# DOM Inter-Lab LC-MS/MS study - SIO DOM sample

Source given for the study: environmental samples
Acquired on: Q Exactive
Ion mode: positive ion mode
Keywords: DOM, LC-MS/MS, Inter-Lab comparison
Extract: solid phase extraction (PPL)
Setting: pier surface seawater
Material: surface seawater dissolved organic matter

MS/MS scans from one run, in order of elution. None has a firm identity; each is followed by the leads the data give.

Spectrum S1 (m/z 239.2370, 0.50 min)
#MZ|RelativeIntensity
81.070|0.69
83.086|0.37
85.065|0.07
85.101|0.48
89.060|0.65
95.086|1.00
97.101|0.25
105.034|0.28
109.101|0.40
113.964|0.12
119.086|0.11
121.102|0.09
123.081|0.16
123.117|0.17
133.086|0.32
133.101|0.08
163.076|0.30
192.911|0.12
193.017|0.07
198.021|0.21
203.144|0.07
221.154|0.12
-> Ion formula probably C16H31O+.
Candidates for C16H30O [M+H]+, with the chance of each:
- Muscone, CC1CCCCCCCCCCCCC(=O)C1: 0.24
- Hexadec-8-en-2-one, CCCCCCCC=CCCCCCC(C)=O: 0.13
- Hexadec-10-en-2-one, CCCCCC=CCCCCCCCC(C)=O: 0.12
- 13-Methylpentadec-8-en-2-one, CCC(C)CCCC=CCCCCCC(C)=O: 0.06
- not listed: 0.45
Assigned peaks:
- 123.117: C9H15+
- 121.102: C9H13+
- 109.101: C8H13+
- 97.101: C7H13+
- 95.086: C7H11+
- 85.101: C6H13+
- 85.065: C5H9O+
- 83.086: C6H11+
- 81.070: C6H9+

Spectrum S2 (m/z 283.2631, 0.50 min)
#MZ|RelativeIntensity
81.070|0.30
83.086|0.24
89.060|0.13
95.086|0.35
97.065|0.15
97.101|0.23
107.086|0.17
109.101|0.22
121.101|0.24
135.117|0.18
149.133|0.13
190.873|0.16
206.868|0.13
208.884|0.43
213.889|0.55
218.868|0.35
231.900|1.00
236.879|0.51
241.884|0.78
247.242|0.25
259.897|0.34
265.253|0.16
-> Ion formula probably C18H35O2+. Much of the strong signal is not assigned to this ion.

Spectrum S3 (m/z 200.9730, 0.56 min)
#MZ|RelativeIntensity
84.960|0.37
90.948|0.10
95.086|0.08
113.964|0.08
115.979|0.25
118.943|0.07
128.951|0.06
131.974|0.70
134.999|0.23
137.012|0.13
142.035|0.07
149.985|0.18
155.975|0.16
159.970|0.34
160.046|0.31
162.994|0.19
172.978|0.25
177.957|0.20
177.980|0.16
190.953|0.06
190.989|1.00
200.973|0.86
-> Likely calcium adduct ion: CaC8H3NO3+. A better scan would help confirm this.
